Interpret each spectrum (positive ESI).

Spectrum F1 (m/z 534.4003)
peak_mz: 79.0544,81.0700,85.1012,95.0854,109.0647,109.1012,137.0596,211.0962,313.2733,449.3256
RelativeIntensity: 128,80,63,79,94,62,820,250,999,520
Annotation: Ranked ion formulas (unconfirmed): C28H56NO8+ 0.56. Assuming C28H56NO8+: fragment formulas: 449.3256 C27H45O5+, 313.2733 C19H37O3+, 211.0962 C11H15O4+, 137.0596 C8H9O2+, 109.1012 C8H13+, 109.0647 C7H9O+, 95.0854 C7H11+, 85.1012 C6H13+, 81.0700 C6H9+, 79.0544 C6H7+. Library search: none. It comes off at 7.2 min.

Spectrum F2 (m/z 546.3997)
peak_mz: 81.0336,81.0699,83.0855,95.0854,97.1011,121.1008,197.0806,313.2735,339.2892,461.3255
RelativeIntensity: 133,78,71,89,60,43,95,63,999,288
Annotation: Fragments with one fitting formula: 97.1011 C7H13+, 95.0854 C7H11+, 83.0855 C6H11+, 81.0699 C6H9+. Ranked ion formulas (unconfirmed): C29H56NO8+ 0.45. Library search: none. It comes off at 7.4 min.

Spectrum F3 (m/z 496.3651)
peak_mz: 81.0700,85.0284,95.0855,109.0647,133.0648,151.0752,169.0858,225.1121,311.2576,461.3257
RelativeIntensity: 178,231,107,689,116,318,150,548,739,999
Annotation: Losses from the precursor: H2O + NH3 to 461.3257. Fragments with one fitting formula: 95.0855 C7H11+, 85.0284 C4H5O2+, 81.0700 C6H9+. Ranked ion formulas (unconfirmed): C28H50NO6+ 0.30. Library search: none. It comes off at 7.4 min.

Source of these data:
Organism or sample type: Tunicata
Instrument: 6545 Q-TOF LC/MS
Study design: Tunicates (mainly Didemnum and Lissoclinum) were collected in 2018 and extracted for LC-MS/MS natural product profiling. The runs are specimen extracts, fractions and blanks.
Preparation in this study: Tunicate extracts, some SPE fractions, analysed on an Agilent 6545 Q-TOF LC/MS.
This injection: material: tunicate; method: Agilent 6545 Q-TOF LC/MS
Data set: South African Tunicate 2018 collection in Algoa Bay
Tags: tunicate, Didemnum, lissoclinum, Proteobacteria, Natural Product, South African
